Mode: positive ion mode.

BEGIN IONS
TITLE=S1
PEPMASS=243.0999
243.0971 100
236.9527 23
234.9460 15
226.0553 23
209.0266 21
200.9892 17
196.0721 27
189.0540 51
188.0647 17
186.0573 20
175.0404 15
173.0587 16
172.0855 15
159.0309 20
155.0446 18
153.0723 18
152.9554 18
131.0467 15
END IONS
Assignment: Ion formula C15H15O3+; adduct and structure open. This scan alone may not settle the call. It comes off at 4.3 min.

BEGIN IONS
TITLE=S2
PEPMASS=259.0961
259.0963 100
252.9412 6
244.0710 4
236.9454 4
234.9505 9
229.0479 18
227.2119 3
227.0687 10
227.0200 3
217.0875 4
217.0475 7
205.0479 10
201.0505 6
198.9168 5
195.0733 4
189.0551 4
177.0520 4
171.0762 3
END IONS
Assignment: Ion formula C15H15O4+; adduct and structure open. It comes off at 4.4 min.

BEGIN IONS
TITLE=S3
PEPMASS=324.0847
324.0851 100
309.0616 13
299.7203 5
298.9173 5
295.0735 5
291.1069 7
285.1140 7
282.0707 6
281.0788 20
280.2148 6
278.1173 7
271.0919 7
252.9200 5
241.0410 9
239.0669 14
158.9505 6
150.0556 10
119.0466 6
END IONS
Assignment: Best ion formula, uncertain: C16H15NNaO5+. Another ion of the same compound would help confirm this. It comes off at 4.4 min.

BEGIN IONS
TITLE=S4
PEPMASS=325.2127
297.1078 4
281.1558 15
280.1527 100 C15H22NO4+ (loss of C2H7N)
249.1308 5
248.1275 25 C14H18NO3+ (loss of C3H11NO)
221.1373 9
220.1323 76 C13H18NO2+ (loss of C4H11NO2)
217.0484 3
193.1411 7
192.1395 50 C12H18NO+ (loss of C5H11NO3)
165.1140 4
162.1297 4
161.1147 3
160.1112 17 C11H14N+ (loss of C6H15NO4)
148.1109 9 C10H14N+ (loss of C7H15NO4)
END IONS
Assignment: C17H29N2O4+; most likely C17H25NO4 as [M+NH4]+. No structure assigned. It comes off at 4.4 min.
Candidates for C17H25NO4 [M+NH4]+, with the chance of each: COCC(=O)N(c1c(C)cccc1C)C(C)C(=O)OC(C)C: 0.34; other: 0.66

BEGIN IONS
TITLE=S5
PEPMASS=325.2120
281.1584 13
280.1537 100 C15H22NO4+ (loss of C2H7N)
249.1252 3
248.1272 20 C14H18NO3+ (loss of C3H11NO)
221.1393 6
220.1336 64 C13H18NO2+ (loss of C4H11NO2)
193.1445 5
192.1386 53 C12H18NO+ (loss of C5H11NO3)
162.1279 4 C11H16N+ (loss of C6H13NO4)
160.1112 27 C11H14N+ (loss of C6H15NO4)
148.1099 5
134.0974 5 C9H12N+ (loss of C8H17NO4)
END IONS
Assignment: C17H29N2O4+; most likely C17H25NO4 as [M+NH4]+. No structure assigned. It comes off at 4.5 min.
Candidates for C17H25NO4 [M+NH4]+, with the chance of each: COCC(=O)N(c1c(C)cccc1C)C(C)C(=O)OC(C)C: 0.34; other: 0.66

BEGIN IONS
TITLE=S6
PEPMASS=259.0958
259.0966 100 precursor
252.9480 5
244.0730 6
236.9472 3
234.9473 7
230.9171 4
230.0572 4
229.0834 5
229.0505 32 C13H9O4+ (loss of C2H6)
227.0687 9 C14H11O3+ (loss of CH4O)
217.0847 5 C13H13O3+ (loss of C2H2O)
217.0497 7 C12H9O4+ (loss of C3H6)
213.0531 5 C13H9O3+ (loss of C2H6O)
203.0325 6 C11H7O4+ (loss of C4H8)
201.0564 5
189.0556 10 C11H9O3+ (loss of C4H6O)
182.0737 3
161.0586 10 C10H9O2+ (loss of C5H6O2)
END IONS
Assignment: [M+H]+ of C15H14O4; probably Xanthoxyletin, COc1c2c(cc3oc(=O)ccc13)OC(C)(C)C=C2 or a near isomer. It comes off at 4.5 min.
Candidates for C15H14O4 [M+H]+, with the chance of each: Xanthoxyletin, COc1c2c(cc3oc(=O)ccc13)OC(C)(C)C=C2: 0.16; Alloxanthoxyletin, COc1cc2oc(=O)ccc2c2c1C=CC(C)(C)O2: 0.06; 5-Methoxyseselin, COc1cc2c(c3oc(=O)ccc13)C=CC(C)(C)O2: 0.05; 4-methoxy-8,8-dimethylpyrano[2,3-f]chromen-2-one, COc1cc(=O)oc2c3c(ccc12)OC(C)(C)C=C3: 0.03; other: 0.70

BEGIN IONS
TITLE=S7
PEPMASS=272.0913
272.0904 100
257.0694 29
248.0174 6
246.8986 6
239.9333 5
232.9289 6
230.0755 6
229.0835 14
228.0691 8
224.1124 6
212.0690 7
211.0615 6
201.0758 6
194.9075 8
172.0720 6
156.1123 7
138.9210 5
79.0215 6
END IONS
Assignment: Best ion formula, uncertain: C15H14NO4+. It comes off at 4.5 min.

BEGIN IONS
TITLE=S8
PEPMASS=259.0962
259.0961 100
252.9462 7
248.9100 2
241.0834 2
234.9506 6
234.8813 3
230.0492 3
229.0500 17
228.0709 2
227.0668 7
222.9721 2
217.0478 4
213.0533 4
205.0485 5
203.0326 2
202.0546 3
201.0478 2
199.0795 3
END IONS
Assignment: Ion formula C15H15O4+; adduct and structure open. It comes off at 4.5 min.

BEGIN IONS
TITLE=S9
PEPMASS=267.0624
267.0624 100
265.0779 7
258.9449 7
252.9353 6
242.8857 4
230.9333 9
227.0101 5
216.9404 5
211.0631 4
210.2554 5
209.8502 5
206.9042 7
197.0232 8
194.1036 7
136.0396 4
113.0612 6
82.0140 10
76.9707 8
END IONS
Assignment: Ion formula C14H12NaO4+; adduct and structure open. Another ion of the same compound would help confirm this. It comes off at 4.6 min.

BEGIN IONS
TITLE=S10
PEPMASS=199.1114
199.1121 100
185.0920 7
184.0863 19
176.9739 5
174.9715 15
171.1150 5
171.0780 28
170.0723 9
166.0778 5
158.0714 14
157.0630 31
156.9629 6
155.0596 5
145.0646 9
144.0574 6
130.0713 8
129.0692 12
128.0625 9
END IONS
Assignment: Best ion formula, uncertain: C14H15O+. It comes off at 4.6 min.

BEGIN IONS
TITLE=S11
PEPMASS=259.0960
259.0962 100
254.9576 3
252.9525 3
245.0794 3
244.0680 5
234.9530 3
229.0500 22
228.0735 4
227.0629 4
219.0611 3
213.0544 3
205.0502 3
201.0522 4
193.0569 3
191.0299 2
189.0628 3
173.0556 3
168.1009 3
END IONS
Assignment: [M+H]+ of C15H14O4; a weak lead is Xanthoxyletin, COc1c2c(cc3oc(=O)ccc13)OC(C)(C)C=C2 or something close to it. It comes off at 4.6 min.

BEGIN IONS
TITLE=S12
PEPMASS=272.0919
272.0892 100 precursor
258.0718 15
257.0701 74
257.0051 8
256.9858 6
242.0439 30 C13H8NO4+ (loss of C2H6)
234.9495 8
230.0796 7 C13H12NO3+ (loss of C2H2O)
229.0820 22
228.0691 9
215.0560 7
214.0482 12 C12H8NO3+ (loss of C3H6O)
211.0624 14
202.0854 9 C12H12NO2+ (loss of C3H2O2)
185.0629 8
179.0443 6
141.0544 6 C7H9O3+ (loss of C8H5NO)
131.0720 6
END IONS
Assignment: C15H14NO4+; most likely C15H13NO4 as [M+H]+. No structure assigned. It comes off at 4.7 min.
Candidates for C15H13NO4 [M+H]+, with the chance of each: 1,3-Dihydroxy-4-methoxy-10-methylacridin-9(10H)-one, COc1c(O)cc(O)c2c(=O)c3ccccc3n(C)c12: 0.05; Xanthoxoline, COc1cc2[nH]c3ccccc3c(=O)c2c(O)c1OC: 0.04; 1-(4,9-dimethoxyfuro[3,2-g]quinolin-2-yl)ethanone, COc1c2cccnc2c(OC)c2oc(C(C)=O)cc12: 0.03; other: 0.88

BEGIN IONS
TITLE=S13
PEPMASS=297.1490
297.1471 72 precursor
285.0758 5
282.0945 5
273.0807 3
250.9310 3
241.0853 5 C15H13O3+ (loss of C4H8)
217.0873 5 C13H13O3+ (loss of C6H8)
177.0514 3
176.0403 9
175.0381 100 C10H7O3+ (loss of C9H14)
148.0450 5
147.0425 15 C9H7O2+ (loss of C10H14O)
123.1148 6
121.1013 5 C9H13+ (loss of C10H8O3)
109.0994 7
END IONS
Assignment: C19H21O3+; most likely C19H20O3 as [M+H]+. No structure assigned. This scan alone may not settle the call. It comes off at 4.8 min.

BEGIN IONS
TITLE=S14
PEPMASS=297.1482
297.1470 50 precursor
255.1062 4
203.0733 3
176.0418 11
175.0385 100 C10H7O3+ (loss of C9H14)
147.0457 10
123.1170 6 C9H15+ (loss of C10H6O3)
121.0970 3
109.1012 3
END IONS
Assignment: C19H21O3+; most likely C19H20O3 as [M+H]+. No structure assigned. This scan alone may not settle the call. It comes off at 4.8 min.

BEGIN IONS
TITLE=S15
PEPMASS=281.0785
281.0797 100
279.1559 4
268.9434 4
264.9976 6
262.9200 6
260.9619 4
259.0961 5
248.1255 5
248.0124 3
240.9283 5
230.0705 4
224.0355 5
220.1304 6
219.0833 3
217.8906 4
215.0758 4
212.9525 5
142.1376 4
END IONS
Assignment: Ion formula C15H14NaO4+; adduct and structure open. Another ion of the same compound would help confirm this. It comes off at 4.9 min.

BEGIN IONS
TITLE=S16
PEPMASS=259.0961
259.0952 100 precursor
252.9504 8
243.0603 2
234.9472 5
232.1046 3
231.1007 27 C14H15O3+ (loss of CO)
229.0495 13 C13H9O4+ (loss of C2H6)
227.0670 6
226.0626 2
217.0502 5 C12H9O4+ (loss of C3H6)
205.0529 2
203.0680 6
202.0831 3
201.0554 5 C12H9O3+ (loss of C3H6O)
199.0756 3 C13H11O2+ (loss of C2H4O2)
190.0575 2
189.0542 22 C11H9O3+ (loss of C4H6O)
131.0496 6 C9H7O+ (loss of C6H8O3)
END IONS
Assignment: C15H15O4+; most likely C15H14O4 as [M+H]+. No structure assigned. Class: Coumarins and derivatives. It comes off at 4.9 min.

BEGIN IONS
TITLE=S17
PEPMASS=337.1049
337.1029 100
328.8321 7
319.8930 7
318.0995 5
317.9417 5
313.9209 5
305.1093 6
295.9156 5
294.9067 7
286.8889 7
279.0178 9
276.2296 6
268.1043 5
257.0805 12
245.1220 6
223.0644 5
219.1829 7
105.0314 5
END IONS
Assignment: Ion formula C18H18NaO5+; adduct and structure open. Another ion of the same compound would help confirm this. It comes off at 4.9 min.

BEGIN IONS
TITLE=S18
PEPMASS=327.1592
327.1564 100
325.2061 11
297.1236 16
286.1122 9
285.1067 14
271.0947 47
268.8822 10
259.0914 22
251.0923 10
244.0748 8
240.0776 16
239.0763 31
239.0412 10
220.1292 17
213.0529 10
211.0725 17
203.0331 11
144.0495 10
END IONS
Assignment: Best ion formula, uncertain: C20H23O4+. It comes off at 4.9 min.

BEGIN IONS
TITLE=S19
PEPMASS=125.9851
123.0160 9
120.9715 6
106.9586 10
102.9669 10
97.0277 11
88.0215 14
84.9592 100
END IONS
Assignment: Likely calcium adduct ion: CaC3H4NO2+. This scan alone may not settle the call. It comes off at 4.9 min.

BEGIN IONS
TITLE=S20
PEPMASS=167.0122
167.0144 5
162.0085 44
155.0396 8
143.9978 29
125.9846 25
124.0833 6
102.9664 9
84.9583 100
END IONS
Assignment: Reads as inorganic or metal-containing ion. It comes off at 5.0 min.

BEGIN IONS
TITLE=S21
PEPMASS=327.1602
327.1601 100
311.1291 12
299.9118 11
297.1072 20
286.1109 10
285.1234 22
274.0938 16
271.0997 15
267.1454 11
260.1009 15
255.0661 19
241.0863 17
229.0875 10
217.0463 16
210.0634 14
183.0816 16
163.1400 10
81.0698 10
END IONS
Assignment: Best ion formula, uncertain: C20H23O4+. It comes off at 5.0 min.

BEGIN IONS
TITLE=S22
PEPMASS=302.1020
302.1035 100 precursor
287.0780 69
281.9297 5
276.9574 5
273.0571 7
272.0558 20 C14H10NO5+ (loss of C2H6)
268.0640 5
260.1152 5
259.0993 6
259.0793 5
252.0643 5 C15H10NO3+ (loss of CH6O2)
244.0575 5
216.0624 9
211.1555 6
204.1756 5
189.0425 6
178.0502 5 C9H8NO3+ (loss of C7H8O2)
164.9984 5
END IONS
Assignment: Best ion formula, uncertain: C16H16NO5+. It comes off at 5.0 min.

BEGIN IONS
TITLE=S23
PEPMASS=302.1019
302.1021 100 precursor
287.0774 49
286.0702 9 C15H12NO5+ (loss of CH4)
273.0709 8
273.0296 7
272.9600 6
272.0537 16 C14H10NO5+ (loss of C2H6)
269.0695 9
263.0704 6
259.0813 6
248.9380 5
244.0555 23
241.0800 6
232.9297 5
226.0536 6
198.9994 5
154.0782 5
153.0720 5
END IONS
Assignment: Best ion formula, uncertain: C16H16NO5+. Class: Quinolines and derivatives. It comes off at 5.0 min.
Candidates for C16H15NO5 [M+H]+, with the chance of each: Citrusinine I, COc1cc(O)c2c(=O)c3cccc(O)c3n(C)c2c1OC: 0.24; Citpressine I, COc1cc(O)c2c(=O)c3ccc(O)c(OC)c3n(C)c2c1: 0.06; 3-hydroxy-1,5,6-trimethoxy-10H-acridin-9-one, COc1ccc2c(=O)c3c(OC)cc(O)cc3[nH]c2c1OC: 0.05; grandisine I, COc1cc(O)c2c(=O)c3ccc(OC)c(O)c3n(C)c2c1: 0.03; other: 0.62

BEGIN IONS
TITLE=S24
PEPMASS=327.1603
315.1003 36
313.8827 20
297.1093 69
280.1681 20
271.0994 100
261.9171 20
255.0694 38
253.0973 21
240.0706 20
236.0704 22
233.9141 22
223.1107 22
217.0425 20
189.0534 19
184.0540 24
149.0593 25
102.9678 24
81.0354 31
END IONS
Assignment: Neutral losses: C4H8 to 271.0994. Formula: undetermined. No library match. It comes off at 5.0 min.

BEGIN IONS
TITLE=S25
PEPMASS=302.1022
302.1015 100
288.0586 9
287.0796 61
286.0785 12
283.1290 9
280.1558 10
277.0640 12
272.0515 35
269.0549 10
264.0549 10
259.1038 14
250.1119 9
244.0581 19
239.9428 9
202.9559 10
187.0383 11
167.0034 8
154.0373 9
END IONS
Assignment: Best ion formula, uncertain: C16H16NO5+. It comes off at 5.1 min.

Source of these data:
Species: Citrus sinensis
Acquired on: maXis 4G
Preparation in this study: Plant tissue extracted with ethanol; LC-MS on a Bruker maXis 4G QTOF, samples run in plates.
Material: Roots
Strain: Ruby Red
Genotype: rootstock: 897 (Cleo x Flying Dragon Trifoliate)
Hlb disease rating: 4.5
Health: Sick
Data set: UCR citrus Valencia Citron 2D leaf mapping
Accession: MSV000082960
